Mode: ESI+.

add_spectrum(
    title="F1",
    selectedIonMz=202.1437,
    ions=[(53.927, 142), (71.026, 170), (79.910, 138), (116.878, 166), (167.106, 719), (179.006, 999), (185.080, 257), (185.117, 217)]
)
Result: Mass differences fit H2O + NH3 to 167.106. Composition C10H20NO3+; not identified further. A better scan would help confirm this. Some main peaks are unassigned, so the spectrum may be mixed. The spectrum may be mixed. Observed at 27.6 min. Collision energy 30.

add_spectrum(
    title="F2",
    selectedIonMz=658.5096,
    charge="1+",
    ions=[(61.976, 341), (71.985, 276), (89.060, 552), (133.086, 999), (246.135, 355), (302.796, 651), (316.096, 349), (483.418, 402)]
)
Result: Peaks explained: 133.086 C6H13O3+, 89.060 C4H9O2+. Ion formula probably C33H72NO11+. Observed at 27.6 min. Collision energy 30.

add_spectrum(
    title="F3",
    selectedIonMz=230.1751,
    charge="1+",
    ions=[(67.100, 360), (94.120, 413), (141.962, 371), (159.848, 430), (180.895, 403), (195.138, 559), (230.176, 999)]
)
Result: Mass differences fit H2O + NH3 to 195.138. Ion formula probably C12H24NO3+. A better scan would help confirm this. Observed at 27.8 min. Collision energy 30.

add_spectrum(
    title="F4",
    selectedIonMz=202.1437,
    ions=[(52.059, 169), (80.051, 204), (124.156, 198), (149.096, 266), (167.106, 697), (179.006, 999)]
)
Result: Mass differences fit H2O + NH3 to 167.106. Composition C10H20NO3+; not identified further. A better scan would help confirm this. The spectrum may be mixed. Observed at 27.8 min. Collision energy 30.

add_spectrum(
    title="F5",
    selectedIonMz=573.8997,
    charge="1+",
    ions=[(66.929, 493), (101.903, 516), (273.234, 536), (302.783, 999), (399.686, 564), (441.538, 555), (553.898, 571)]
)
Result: Likely inorganic or metal-containing ion. Observed at 27.8 min. Collision energy 30.

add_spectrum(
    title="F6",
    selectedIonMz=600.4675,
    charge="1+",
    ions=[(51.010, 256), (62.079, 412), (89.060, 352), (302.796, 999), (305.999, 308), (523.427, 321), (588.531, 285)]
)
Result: Ion formula probably C30H66NO10+. Some main peaks are unassigned, so the spectrum may be mixed. Observed at 27.8 min. Collision energy 30.

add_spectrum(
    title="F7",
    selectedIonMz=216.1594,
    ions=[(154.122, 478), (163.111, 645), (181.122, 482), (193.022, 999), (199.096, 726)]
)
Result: Mass differences fit H2O + NH3 to 181.122. Ion formula probably C11H22NO3+. The call may need more than this one scan. The spectrum may be mixed. Observed at 27.8 min. Collision energy 30.

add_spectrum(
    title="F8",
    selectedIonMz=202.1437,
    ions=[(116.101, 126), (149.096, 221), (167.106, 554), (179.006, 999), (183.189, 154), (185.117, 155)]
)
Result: Mass differences fit H2O + NH3 to 167.106. C10H20NO3+; most likely C10H16O3 as [M+NH4]+. No structure assigned. The spectrum may be mixed. Observed at 27.9 min. Collision energy 30.

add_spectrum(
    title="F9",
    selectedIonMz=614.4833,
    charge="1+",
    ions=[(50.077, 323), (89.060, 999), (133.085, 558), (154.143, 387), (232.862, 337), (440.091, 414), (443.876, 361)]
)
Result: Ion formula probably C31H68NO10+. Some main peaks are unassigned, so the spectrum may be mixed. Observed at 28.0 min. Collision energy 30.

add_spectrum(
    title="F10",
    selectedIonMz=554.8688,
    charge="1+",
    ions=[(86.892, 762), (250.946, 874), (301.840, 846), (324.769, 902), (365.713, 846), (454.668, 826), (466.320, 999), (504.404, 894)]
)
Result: Likely inorganic or metal-containing ion. Observed at 28.0 min. Collision energy 30.

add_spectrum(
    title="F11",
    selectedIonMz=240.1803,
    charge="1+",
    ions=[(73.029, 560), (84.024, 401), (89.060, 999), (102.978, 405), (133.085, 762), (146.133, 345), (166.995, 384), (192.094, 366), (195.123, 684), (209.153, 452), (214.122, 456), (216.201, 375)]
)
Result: Mass differences fit C2H7N to 195.123. Ion formula probably C10H26NO5+. The call may need more than this one scan. Some main peaks are unassigned, so the spectrum may be mixed. The spectrum may be mixed. Observed at 28.1 min. Collision energy 30.

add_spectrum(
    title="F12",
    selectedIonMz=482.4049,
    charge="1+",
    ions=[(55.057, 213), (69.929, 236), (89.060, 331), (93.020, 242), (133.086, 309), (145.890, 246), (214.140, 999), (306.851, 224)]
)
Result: No confident formula. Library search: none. Observed at 28.1 min. Collision energy 30.

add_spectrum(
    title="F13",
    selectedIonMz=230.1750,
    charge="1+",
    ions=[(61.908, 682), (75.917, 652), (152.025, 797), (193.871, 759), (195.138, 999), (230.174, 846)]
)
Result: Mass differences fit H2O + NH3 to 195.138. Ion formula probably C12H24NO3+. Some main peaks are unassigned, so the spectrum may be mixed. Observed at 28.1 min. Collision energy 30.

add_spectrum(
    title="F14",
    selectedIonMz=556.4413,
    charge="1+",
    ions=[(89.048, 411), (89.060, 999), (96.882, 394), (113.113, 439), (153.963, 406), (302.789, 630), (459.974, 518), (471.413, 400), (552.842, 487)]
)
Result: Ion formula probably C28H62NO9+. Some main peaks are unassigned, so the spectrum may be mixed. Observed at 28.1 min. Collision energy 30.

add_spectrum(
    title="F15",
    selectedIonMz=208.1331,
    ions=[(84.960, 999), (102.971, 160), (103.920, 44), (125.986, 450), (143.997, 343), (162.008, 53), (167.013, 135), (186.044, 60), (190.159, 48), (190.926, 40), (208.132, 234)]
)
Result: Ion formula probably C12H18NO2+. The call may need more than this one scan. Some main peaks are unassigned, so the spectrum may be mixed. The spectrum may be mixed. Observed at 28.1 min. Collision energy 30.

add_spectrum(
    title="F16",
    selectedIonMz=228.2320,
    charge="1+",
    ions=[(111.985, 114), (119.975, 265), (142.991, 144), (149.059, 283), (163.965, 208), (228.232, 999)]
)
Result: Ion formula probably C14H30NO+. The call may need more than this one scan. Some main peaks are unassigned, so the spectrum may be mixed. The spectrum may be mixed. Observed at 28.2 min. Collision energy 30.

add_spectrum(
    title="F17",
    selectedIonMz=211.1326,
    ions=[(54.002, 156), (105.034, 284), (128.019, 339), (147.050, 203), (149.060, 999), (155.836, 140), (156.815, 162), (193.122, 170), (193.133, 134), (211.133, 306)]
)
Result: C12H19O3+; most likely C12H18O3 as [M+H]+. No structure assigned. The spectrum may be mixed. Observed at 28.2 min. Collision energy 30.

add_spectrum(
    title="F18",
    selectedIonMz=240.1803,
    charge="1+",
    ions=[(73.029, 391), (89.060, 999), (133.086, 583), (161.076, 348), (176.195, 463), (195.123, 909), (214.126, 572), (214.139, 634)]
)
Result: Mass differences fit C2H7N to 195.123. Ion formula probably C10H26NO5+. The call may need more than this one scan. Some main peaks are unassigned, so the spectrum may be mixed. The spectrum may be mixed. Observed at 28.2 min. Collision energy 30.

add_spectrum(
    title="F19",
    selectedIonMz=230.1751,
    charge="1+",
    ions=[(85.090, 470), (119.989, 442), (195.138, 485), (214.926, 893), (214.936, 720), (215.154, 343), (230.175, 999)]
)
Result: Mass differences fit H2O + NH3 to 195.138. Ion formula probably C12H24NO3+. A better scan would help confirm this. Observed at 28.3 min. Collision energy 30.

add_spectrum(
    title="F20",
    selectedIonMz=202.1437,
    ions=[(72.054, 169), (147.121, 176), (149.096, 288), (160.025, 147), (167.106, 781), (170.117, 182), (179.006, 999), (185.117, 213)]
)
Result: Mass differences fit H2O + NH3 to 167.106. Ion formula probably C10H20NO3+. The call may need more than this one scan. The spectrum may be mixed. Observed at 28.3 min. Collision energy 30.

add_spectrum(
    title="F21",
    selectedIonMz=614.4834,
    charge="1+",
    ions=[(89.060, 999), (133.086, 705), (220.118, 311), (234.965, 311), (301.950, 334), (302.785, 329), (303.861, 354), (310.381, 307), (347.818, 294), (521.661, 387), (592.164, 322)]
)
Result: Fragment formulas: 220.118 C9H18NO5+, 133.086 C6H13O3+, 89.060 C4H9O2+. Ion formula probably C31H68NO10+. Some main peaks are unassigned, so the spectrum may be mixed. Observed at 28.3 min. Collision energy 30.

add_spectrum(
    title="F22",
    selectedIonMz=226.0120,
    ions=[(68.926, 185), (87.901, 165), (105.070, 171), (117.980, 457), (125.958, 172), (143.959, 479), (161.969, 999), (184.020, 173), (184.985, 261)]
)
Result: Likely inorganic or metal-containing ion. The spectrum may be mixed. Observed at 28.3 min. Collision energy 30.

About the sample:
Instrument: Thermo Q Exactive HF-X Orbitrap
Preparation in this study: Cells treated 24 h, MTBE/methanol lipid extraction with SPLASH LIPIDOMIX internal standard; reversed phase C30 LC, Q Exactive HF-X, polarity switching, MS 200-1400 m/z.
Run type: pooled QC
Method: data-dependent MS2, positive mode
Sample: material: Hep3B Cells; chromatography: Reversed phase; Thermo Accucore C30 (150 x 2.1mm,2.6um)
Study: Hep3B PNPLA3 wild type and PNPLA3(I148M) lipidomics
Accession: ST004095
